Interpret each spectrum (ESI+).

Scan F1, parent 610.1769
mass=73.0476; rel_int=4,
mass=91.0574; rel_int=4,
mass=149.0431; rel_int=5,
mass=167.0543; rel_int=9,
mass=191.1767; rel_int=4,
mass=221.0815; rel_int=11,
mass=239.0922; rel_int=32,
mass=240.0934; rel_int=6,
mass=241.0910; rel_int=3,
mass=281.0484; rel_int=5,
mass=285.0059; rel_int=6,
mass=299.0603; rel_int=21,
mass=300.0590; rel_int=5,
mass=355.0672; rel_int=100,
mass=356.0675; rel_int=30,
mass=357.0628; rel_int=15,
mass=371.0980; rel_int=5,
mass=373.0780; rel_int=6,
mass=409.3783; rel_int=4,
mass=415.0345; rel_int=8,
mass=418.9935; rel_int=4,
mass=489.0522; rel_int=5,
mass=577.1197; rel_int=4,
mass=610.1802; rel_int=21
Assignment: Likely siloxane background ion. Retention time: 18.9 min.

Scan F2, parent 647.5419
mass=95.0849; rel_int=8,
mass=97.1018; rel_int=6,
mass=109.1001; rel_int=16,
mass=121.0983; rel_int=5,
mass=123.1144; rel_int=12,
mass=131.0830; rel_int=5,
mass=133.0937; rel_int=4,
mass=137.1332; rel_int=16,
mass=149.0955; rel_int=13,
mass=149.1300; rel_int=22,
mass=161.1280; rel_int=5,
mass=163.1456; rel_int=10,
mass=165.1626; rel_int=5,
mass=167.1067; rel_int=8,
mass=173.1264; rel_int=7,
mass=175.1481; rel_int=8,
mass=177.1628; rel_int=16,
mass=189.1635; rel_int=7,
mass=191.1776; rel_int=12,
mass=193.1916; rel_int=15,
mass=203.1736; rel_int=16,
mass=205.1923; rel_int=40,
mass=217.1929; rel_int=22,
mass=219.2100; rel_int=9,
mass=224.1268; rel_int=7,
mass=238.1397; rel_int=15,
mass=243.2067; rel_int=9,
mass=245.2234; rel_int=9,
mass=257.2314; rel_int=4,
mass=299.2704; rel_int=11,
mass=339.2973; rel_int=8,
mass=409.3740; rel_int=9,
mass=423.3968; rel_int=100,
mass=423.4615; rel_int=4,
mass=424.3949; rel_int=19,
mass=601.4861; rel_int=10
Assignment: By mass alone: 137.1332 C10H17+, 97.1018 C7H13+. Formula: undetermined. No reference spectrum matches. Retention time: 18.9 min.

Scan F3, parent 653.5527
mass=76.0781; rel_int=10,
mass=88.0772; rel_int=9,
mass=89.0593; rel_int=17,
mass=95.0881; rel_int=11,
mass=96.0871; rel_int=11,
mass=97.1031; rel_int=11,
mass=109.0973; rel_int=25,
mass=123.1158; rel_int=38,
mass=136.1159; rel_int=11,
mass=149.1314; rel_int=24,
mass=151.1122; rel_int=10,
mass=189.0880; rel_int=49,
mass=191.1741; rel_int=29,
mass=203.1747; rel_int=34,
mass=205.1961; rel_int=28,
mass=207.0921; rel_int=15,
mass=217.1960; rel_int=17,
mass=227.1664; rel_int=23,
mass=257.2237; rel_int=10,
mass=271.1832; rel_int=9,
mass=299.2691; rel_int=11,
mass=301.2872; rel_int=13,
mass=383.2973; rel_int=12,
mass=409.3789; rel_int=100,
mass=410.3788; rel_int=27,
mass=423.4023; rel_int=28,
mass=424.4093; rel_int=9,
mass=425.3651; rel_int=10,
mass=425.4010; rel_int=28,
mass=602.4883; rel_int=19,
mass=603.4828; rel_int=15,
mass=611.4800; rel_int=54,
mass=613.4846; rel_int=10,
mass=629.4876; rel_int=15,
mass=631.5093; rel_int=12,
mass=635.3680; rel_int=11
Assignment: By mass alone: 89.0593 C4H9O2+, 88.0772 C4H10NO+. Possible markers: 89.0593 (polyethylene glycol unit). Formula: undetermined. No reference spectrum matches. Retention time: 18.9 min.

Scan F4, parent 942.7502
mass=261.2216; rel_int=3,
mass=744.6788; rel_int=15; ann=C48H90NO4+,
mass=745.6825; rel_int=7,
mass=762.6925; rel_int=100; ann=C48H92NO5+,
mass=763.6970; rel_int=47,
mass=764.6998; rel_int=10,
mass=924.7421; rel_int=8; ann=C54H102NO10+ (loss of H2O),
mass=925.7474; rel_int=5
Assignment: Tentatively the lipid HexCer 48:2;O5 (C54H103NO11, [M+H]+). Retention time: 18.9 min.

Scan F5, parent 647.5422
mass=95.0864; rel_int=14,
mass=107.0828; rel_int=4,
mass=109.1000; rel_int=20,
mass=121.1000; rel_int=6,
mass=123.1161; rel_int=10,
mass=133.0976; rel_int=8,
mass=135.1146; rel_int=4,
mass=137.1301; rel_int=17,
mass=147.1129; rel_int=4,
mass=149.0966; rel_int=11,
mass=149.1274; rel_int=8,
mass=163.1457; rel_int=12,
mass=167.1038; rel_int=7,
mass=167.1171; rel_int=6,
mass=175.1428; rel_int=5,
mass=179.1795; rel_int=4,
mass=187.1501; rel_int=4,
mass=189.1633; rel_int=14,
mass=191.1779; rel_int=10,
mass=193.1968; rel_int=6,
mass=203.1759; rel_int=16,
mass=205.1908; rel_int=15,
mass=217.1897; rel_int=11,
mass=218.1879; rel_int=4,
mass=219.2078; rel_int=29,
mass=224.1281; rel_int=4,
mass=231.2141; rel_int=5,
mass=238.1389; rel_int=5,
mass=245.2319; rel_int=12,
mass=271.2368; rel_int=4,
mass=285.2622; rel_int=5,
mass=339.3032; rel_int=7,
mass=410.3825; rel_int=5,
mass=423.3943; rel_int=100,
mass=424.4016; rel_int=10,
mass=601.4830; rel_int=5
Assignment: Ion formula probably C40H72NO5+. The selected precursor is its M+1 isotope peak. Retention time: 18.9 min.

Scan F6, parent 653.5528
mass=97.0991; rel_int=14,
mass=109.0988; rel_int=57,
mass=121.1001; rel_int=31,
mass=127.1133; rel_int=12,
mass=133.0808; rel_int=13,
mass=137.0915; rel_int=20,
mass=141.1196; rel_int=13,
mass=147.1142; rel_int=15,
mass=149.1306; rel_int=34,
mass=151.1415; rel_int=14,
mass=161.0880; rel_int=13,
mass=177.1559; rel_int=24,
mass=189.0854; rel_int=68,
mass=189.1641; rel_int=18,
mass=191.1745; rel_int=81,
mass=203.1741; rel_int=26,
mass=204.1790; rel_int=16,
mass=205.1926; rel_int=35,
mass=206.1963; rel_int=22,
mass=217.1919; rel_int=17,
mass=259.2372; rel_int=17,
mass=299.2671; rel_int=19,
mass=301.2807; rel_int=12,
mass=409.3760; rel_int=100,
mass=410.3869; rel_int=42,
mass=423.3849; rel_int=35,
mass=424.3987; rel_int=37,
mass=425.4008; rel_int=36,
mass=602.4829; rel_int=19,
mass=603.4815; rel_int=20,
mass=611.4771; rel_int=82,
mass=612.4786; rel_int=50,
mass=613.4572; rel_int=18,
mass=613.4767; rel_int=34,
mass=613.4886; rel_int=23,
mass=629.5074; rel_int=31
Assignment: By mass alone: 127.1133 C8H15O+, 97.0991 C7H13+. Formula: undetermined. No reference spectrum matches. Retention time: 18.9 min.

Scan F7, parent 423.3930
mass=81.0698; rel_int=6; ann=C6H9+,
mass=95.0849; rel_int=18; ann=C7H11+,
mass=97.1001; rel_int=7; ann=C7H13+,
mass=107.0843; rel_int=7; ann=C8H11+,
mass=109.1002; rel_int=24; ann=C8H13+,
mass=121.0995; rel_int=12; ann=C9H13+,
mass=123.1152; rel_int=21; ann=C9H15+,
mass=133.0994; rel_int=5; ann=C10H13+,
mass=135.1150; rel_int=19; ann=C10H15+,
mass=137.1306; rel_int=11; ann=C10H17+,
mass=147.1148; rel_int=10; ann=C11H15+,
mass=149.1305; rel_int=34; ann=C11H17+,
mass=151.1460; rel_int=5; ann=C11H19+,
mass=161.1298; rel_int=8,
mass=163.1462; rel_int=25; ann=C12H19+,
mass=175.1460; rel_int=8; ann=C13H19+,
mass=177.1611; rel_int=14,
mass=179.1769; rel_int=5,
mass=189.1620; rel_int=10; ann=C14H21+,
mass=191.1771; rel_int=28; ann=C14H23+,
mass=203.1771; rel_int=31; ann=C15H23+,
mass=205.1926; rel_int=38; ann=C15H25+,
mass=206.1962; rel_int=6,
mass=217.1924; rel_int=26; ann=C16H25+,
mass=218.1954; rel_int=5,
mass=219.2079; rel_int=26; ann=C16H27+,
mass=220.2116; rel_int=5,
mass=231.2077; rel_int=15; ann=C17H27+,
mass=233.2234; rel_int=6; ann=C17H29+,
mass=245.2229; rel_int=13; ann=C18H29+,
mass=257.2241; rel_int=5; ann=C19H29+,
mass=271.2392; rel_int=5; ann=C20H31+,
mass=285.2546; rel_int=5; ann=C21H33+,
mass=299.2693; rel_int=18; ann=C22H35+,
mass=339.3007; rel_int=15; ann=C25H39+ (loss of C6H12),
mass=423.3951; rel_int=100; ann=C31H51+ (precursor)
Assignment: Ion formula probably C31H51+. A better scan would help confirm this. Retention time: 19.0 min.

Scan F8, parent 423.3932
mass=81.0698; rel_int=5; ann=C6H9+,
mass=95.0849; rel_int=19; ann=C7H11+,
mass=97.1004; rel_int=6; ann=C7H13+,
mass=107.0844; rel_int=8; ann=C8H11+,
mass=109.1002; rel_int=24; ann=C8H13+,
mass=121.0996; rel_int=14; ann=C9H13+,
mass=123.1150; rel_int=23; ann=C9H15+,
mass=133.0994; rel_int=5; ann=C10H13+,
mass=135.1151; rel_int=20; ann=C10H15+,
mass=137.1307; rel_int=10; ann=C10H17+,
mass=147.1148; rel_int=10; ann=C11H15+,
mass=149.1309; rel_int=34; ann=C11H17+,
mass=151.1465; rel_int=5; ann=C11H19+,
mass=161.1304; rel_int=9; ann=C12H17+,
mass=163.1461; rel_int=26; ann=C12H19+,
mass=175.1457; rel_int=8; ann=C13H19+,
mass=177.1610; rel_int=15,
mass=189.1614; rel_int=11; ann=C14H21+,
mass=191.1771; rel_int=26; ann=C14H23+,
mass=203.1770; rel_int=34; ann=C15H23+,
mass=204.1803; rel_int=5,
mass=205.1928; rel_int=36; ann=C15H25+,
mass=206.1953; rel_int=6,
mass=217.1926; rel_int=28; ann=C16H25+,
mass=218.1956; rel_int=5,
mass=219.2079; rel_int=25; ann=C16H27+,
mass=231.2081; rel_int=16; ann=C17H27+,
mass=233.2233; rel_int=6; ann=C17H29+,
mass=243.2074; rel_int=5; ann=C18H27+,
mass=245.2224; rel_int=12,
mass=257.2240; rel_int=5; ann=C19H29+,
mass=271.2378; rel_int=5,
mass=285.2537; rel_int=5,
mass=299.2690; rel_int=18,
mass=339.2999; rel_int=13; ann=C25H39+ (loss of C6H12),
mass=423.3951; rel_int=100; ann=C31H51+ (precursor)
Assignment: Ion formula probably C31H51+. A better scan would help confirm this. Retention time: 19.0 min.

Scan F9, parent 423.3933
mass=95.0849; rel_int=18; ann=C7H11+,
mass=97.1004; rel_int=7; ann=C7H13+,
mass=107.0841; rel_int=7; ann=C8H11+,
mass=109.1000; rel_int=24; ann=C8H13+,
mass=121.0998; rel_int=13; ann=C9H13+,
mass=123.1157; rel_int=23; ann=C9H15+,
mass=133.0990; rel_int=5; ann=C10H13+,
mass=135.1154; rel_int=20; ann=C10H15+,
mass=137.1307; rel_int=12; ann=C10H17+,
mass=147.1152; rel_int=10; ann=C11H15+,
mass=149.1308; rel_int=36; ann=C11H17+,
mass=150.1338; rel_int=5,
mass=151.1459; rel_int=5,
mass=161.1303; rel_int=10; ann=C12H17+,
mass=163.1461; rel_int=27; ann=C12H19+,
mass=175.1455; rel_int=8,
mass=177.1611; rel_int=16,
mass=189.1611; rel_int=11; ann=C14H21+,
mass=191.1771; rel_int=25; ann=C14H23+,
mass=203.1772; rel_int=31; ann=C15H23+,
mass=204.1805; rel_int=5,
mass=205.1925; rel_int=38; ann=C15H25+,
mass=206.1961; rel_int=6,
mass=217.1925; rel_int=28; ann=C16H25+,
mass=218.1956; rel_int=5,
mass=219.2083; rel_int=26; ann=C16H27+,
mass=220.2112; rel_int=5,
mass=231.2078; rel_int=16; ann=C17H27+,
mass=233.2236; rel_int=6; ann=C17H29+,
mass=245.2235; rel_int=13; ann=C18H29+,
mass=257.2229; rel_int=6; ann=C19H29+,
mass=271.2389; rel_int=6; ann=C20H31+,
mass=285.2536; rel_int=5,
mass=299.2690; rel_int=18,
mass=339.3003; rel_int=13; ann=C25H39+ (loss of C6H12),
mass=423.3947; rel_int=100; ann=C31H51+ (precursor)
Assignment: Ion formula probably C31H51+. A better scan would help confirm this. Retention time: 19.0 min.

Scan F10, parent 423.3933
mass=81.0704; rel_int=4; ann=C6H9+,
mass=95.0848; rel_int=14; ann=C7H11+,
mass=97.1001; rel_int=5; ann=C7H13+,
mass=107.0842; rel_int=5; ann=C8H11+,
mass=109.1000; rel_int=18; ann=C8H13+,
mass=121.0994; rel_int=9; ann=C9H13+,
mass=123.1154; rel_int=16; ann=C9H15+,
mass=135.1150; rel_int=13; ann=C10H15+,
mass=137.1308; rel_int=9; ann=C10H17+,
mass=147.1152; rel_int=8; ann=C11H15+,
mass=149.1307; rel_int=24; ann=C11H17+,
mass=151.1460; rel_int=4; ann=C11H19+,
mass=161.1304; rel_int=7; ann=C12H17+,
mass=163.1459; rel_int=19; ann=C12H19+,
mass=175.1458; rel_int=6; ann=C13H19+,
mass=177.1610; rel_int=11,
mass=189.1610; rel_int=8,
mass=191.1772; rel_int=19; ann=C14H23+,
mass=203.1767; rel_int=24; ann=C15H23+,
mass=204.1801; rel_int=4,
mass=205.1928; rel_int=28; ann=C15H25+,
mass=206.1959; rel_int=5,
mass=217.1924; rel_int=20; ann=C16H25+,
mass=219.2079; rel_int=19; ann=C16H27+,
mass=220.2115; rel_int=4,
mass=231.2077; rel_int=11; ann=C17H27+,
mass=233.2227; rel_int=4,
mass=243.2073; rel_int=4,
mass=245.2233; rel_int=10; ann=C18H29+,
mass=257.2218; rel_int=4,
mass=271.2383; rel_int=4; ann=C20H31+,
mass=285.2532; rel_int=4,
mass=299.2696; rel_int=14; ann=C22H35+,
mass=300.2724; rel_int=4,
mass=339.3000; rel_int=11; ann=C25H39+ (loss of C6H12),
mass=423.3954; rel_int=100; ann=C31H51+ (precursor)
Assignment: Ion formula probably C31H51+. A better scan would help confirm this. Retention time: 19.0 min.

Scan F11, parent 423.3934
mass=81.0700; rel_int=4; ann=C6H9+,
mass=95.0847; rel_int=14; ann=C7H11+,
mass=97.1003; rel_int=6; ann=C7H13+,
mass=107.0842; rel_int=6; ann=C8H11+,
mass=109.0999; rel_int=17; ann=C8H13+,
mass=121.0996; rel_int=10; ann=C9H13+,
mass=123.1155; rel_int=17; ann=C9H15+,
mass=133.0989; rel_int=4,
mass=135.1150; rel_int=15; ann=C10H15+,
mass=137.1304; rel_int=8; ann=C10H17+,
mass=147.1145; rel_int=8,
mass=149.1304; rel_int=28; ann=C11H17+,
mass=161.1301; rel_int=7,
mass=163.1459; rel_int=21; ann=C12H19+,
mass=175.1453; rel_int=6,
mass=177.1610; rel_int=12,
mass=179.1766; rel_int=4,
mass=189.1612; rel_int=8; ann=C14H21+,
mass=191.1769; rel_int=20; ann=C14H23+,
mass=203.1772; rel_int=25; ann=C15H23+,
mass=204.1808; rel_int=4,
mass=205.1926; rel_int=28; ann=C15H25+,
mass=206.1963; rel_int=4,
mass=217.1920; rel_int=20; ann=C16H25+,
mass=218.1953; rel_int=4,
mass=219.2078; rel_int=21; ann=C16H27+,
mass=220.2114; rel_int=4,
mass=231.2075; rel_int=13; ann=C17H27+,
mass=233.2235; rel_int=5; ann=C17H29+,
mass=243.2073; rel_int=4,
mass=245.2233; rel_int=10; ann=C18H29+,
mass=271.2380; rel_int=4,
mass=285.2540; rel_int=4; ann=C21H33+,
mass=299.2700; rel_int=14; ann=C22H35+,
mass=339.3000; rel_int=10; ann=C25H39+ (loss of C6H12),
mass=423.3955; rel_int=100; ann=C31H51+ (precursor)
Assignment: Ion formula probably C31H51+. A better scan would help confirm this. Retention time: 19.0 min.

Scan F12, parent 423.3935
mass=81.0697; rel_int=5; ann=C6H9+,
mass=95.0851; rel_int=15; ann=C7H11+,
mass=97.1002; rel_int=7; ann=C7H13+,
mass=107.0842; rel_int=7; ann=C8H11+,
mass=109.1003; rel_int=20; ann=C8H13+,
mass=121.1000; rel_int=13; ann=C9H13+,
mass=123.1158; rel_int=21; ann=C9H15+,
mass=133.0994; rel_int=5; ann=C10H13+,
mass=135.1153; rel_int=17; ann=C10H15+,
mass=137.1308; rel_int=10; ann=C10H17+,
mass=147.1151; rel_int=10; ann=C11H15+,
mass=149.1310; rel_int=32; ann=C11H17+,
mass=150.1341; rel_int=4,
mass=151.1461; rel_int=5; ann=C11H19+,
mass=161.1307; rel_int=8; ann=C12H17+,
mass=163.1467; rel_int=25; ann=C12H19+,
mass=175.1461; rel_int=8; ann=C13H19+,
mass=177.1621; rel_int=15; ann=C13H21+,
mass=179.1772; rel_int=5; ann=C13H23+,
mass=189.1619; rel_int=10; ann=C14H21+,
mass=191.1774; rel_int=23; ann=C14H23+,
mass=203.1773; rel_int=29; ann=C15H23+,
mass=204.1809; rel_int=5,
mass=205.1928; rel_int=31; ann=C15H25+,
mass=206.1966; rel_int=5,
mass=217.1928; rel_int=23; ann=C16H25+,
mass=219.2080; rel_int=25; ann=C16H27+,
mass=231.2077; rel_int=14; ann=C17H27+,
mass=233.2241; rel_int=5; ann=C17H29+,
mass=245.2235; rel_int=12; ann=C18H29+,
mass=257.2241; rel_int=5; ann=C19H29+,
mass=271.2388; rel_int=5; ann=C20H31+,
mass=285.2547; rel_int=5; ann=C21H33+,
mass=299.2702; rel_int=16; ann=C22H35+,
mass=339.3008; rel_int=11; ann=C25H39+ (loss of C6H12),
mass=423.3958; rel_int=100; ann=C31H51+ (precursor)
Assignment: Ion formula probably C31H51+. A better scan would help confirm this. Retention time: 19.0 min.

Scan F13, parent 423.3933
mass=81.0701; rel_int=6; ann=C6H9+,
mass=95.0849; rel_int=19; ann=C7H11+,
mass=97.1004; rel_int=9; ann=C7H13+,
mass=107.0844; rel_int=8; ann=C8H11+,
mass=109.1004; rel_int=23; ann=C8H13+,
mass=121.0998; rel_int=15; ann=C9H13+,
mass=123.1157; rel_int=25; ann=C9H15+,
mass=133.0999; rel_int=6; ann=C10H13+,
mass=135.1158; rel_int=21; ann=C10H15+,
mass=137.1312; rel_int=10; ann=C10H17+,
mass=147.1154; rel_int=11; ann=C11H15+,
mass=149.1310; rel_int=35; ann=C11H17+,
mass=161.1306; rel_int=9; ann=C12H17+,
mass=163.1468; rel_int=26; ann=C12H19+,
mass=175.1466; rel_int=9; ann=C13H19+,
mass=177.1622; rel_int=16; ann=C13H21+,
mass=179.1772; rel_int=5; ann=C13H23+,
mass=189.1615; rel_int=12; ann=C14H21+,
mass=191.1773; rel_int=24; ann=C14H23+,
mass=203.1775; rel_int=32; ann=C15H23+,
mass=204.1808; rel_int=5,
mass=205.1932; rel_int=32; ann=C15H25+,
mass=217.1932; rel_int=25; ann=C16H25+,
mass=218.1959; rel_int=5,
mass=219.2087; rel_int=27; ann=C16H27+,
mass=220.2116; rel_int=5,
mass=231.2079; rel_int=14; ann=C17H27+,
mass=233.2236; rel_int=6; ann=C17H29+,
mass=243.2082; rel_int=5; ann=C18H27+,
mass=245.2238; rel_int=14; ann=C18H29+,
mass=257.2239; rel_int=6; ann=C19H29+,
mass=271.2389; rel_int=6; ann=C20H31+,
mass=285.2556; rel_int=5; ann=C21H33+,
mass=299.2707; rel_int=18; ann=C22H35+,
mass=339.3016; rel_int=14; ann=C25H39+ (loss of C6H12),
mass=423.3959; rel_int=100; ann=C31H51+ (precursor)
Assignment: Ion formula probably C31H51+. A better scan would help confirm this. Retention time: 19.0 min.

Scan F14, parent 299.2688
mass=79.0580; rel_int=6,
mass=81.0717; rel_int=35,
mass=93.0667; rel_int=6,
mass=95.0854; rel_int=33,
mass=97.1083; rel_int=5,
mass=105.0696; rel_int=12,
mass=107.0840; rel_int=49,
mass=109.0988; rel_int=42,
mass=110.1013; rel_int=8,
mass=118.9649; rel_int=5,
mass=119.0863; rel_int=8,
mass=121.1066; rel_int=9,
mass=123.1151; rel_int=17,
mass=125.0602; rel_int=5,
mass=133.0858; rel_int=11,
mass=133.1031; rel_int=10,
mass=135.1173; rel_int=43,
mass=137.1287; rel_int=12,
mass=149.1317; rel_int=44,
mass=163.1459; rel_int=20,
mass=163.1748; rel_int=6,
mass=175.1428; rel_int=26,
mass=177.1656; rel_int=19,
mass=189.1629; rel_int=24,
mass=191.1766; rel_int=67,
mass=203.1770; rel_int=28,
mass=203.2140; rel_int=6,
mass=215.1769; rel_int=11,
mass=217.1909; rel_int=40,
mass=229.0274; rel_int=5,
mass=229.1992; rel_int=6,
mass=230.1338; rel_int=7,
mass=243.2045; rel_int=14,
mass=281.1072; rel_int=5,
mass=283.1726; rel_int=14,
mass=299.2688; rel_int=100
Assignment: Losses from the precursor: C4H8 to 243.2045. By mass alone: 135.1173 C10H15+. Ranked ion formulas (unconfirmed): C17H35N2O2+ (score 0.34, explains 73%). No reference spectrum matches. Retention time: 19.0 min.

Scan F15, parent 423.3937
mass=81.0703; rel_int=5; ann=C6H9+,
mass=95.0851; rel_int=16; ann=C7H11+,
mass=97.1004; rel_int=5; ann=C7H13+,
mass=107.0851; rel_int=7; ann=C8H11+,
mass=109.1005; rel_int=21; ann=C8H13+,
mass=121.1001; rel_int=12; ann=C9H13+,
mass=123.1157; rel_int=20; ann=C9H15+,
mass=133.1001; rel_int=5; ann=C10H13+,
mass=135.1157; rel_int=16; ann=C10H15+,
mass=137.1313; rel_int=9; ann=C10H17+,
mass=147.1155; rel_int=8; ann=C11H15+,
mass=149.1311; rel_int=29; ann=C11H17+,
mass=151.1465; rel_int=4; ann=C11H19+,
mass=161.1308; rel_int=7; ann=C12H17+,
mass=163.1468; rel_int=24; ann=C12H19+,
mass=175.1465; rel_int=8; ann=C13H19+,
mass=177.1624; rel_int=16; ann=C13H21+,
mass=179.1784; rel_int=4; ann=C13H23+,
mass=189.1620; rel_int=9; ann=C14H21+,
mass=191.1777; rel_int=21; ann=C14H23+,
mass=203.1779; rel_int=30; ann=C15H23+,
mass=204.1806; rel_int=4,
mass=205.1937; rel_int=26; ann=C15H25+,
mass=206.1962; rel_int=4,
mass=217.1934; rel_int=22; ann=C16H25+,
mass=219.2088; rel_int=24; ann=C16H27+,
mass=220.2119; rel_int=4,
mass=231.2088; rel_int=13; ann=C17H27+,
mass=233.2239; rel_int=5; ann=C17H29+,
mass=245.2246; rel_int=12; ann=C18H29+,
mass=257.2239; rel_int=5; ann=C19H29+,
mass=271.2402; rel_int=5; ann=C20H31+,
mass=285.2540; rel_int=4; ann=C21H33+,
mass=299.2708; rel_int=15; ann=C22H35+,
mass=339.3015; rel_int=11; ann=C25H39+ (loss of C6H12),
mass=423.3969; rel_int=100; ann=C31H51+ (precursor)
Assignment: Ion formula probably C31H51+. A better scan would help confirm this. Retention time: 19.0 min.

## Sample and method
Sample origin: Euphorbia lathyris
Mass spectrometer: Maxis II q-TOF
Preparation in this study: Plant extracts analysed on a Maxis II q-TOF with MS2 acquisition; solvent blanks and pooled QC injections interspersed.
Material: stem
Study: Various plant parts
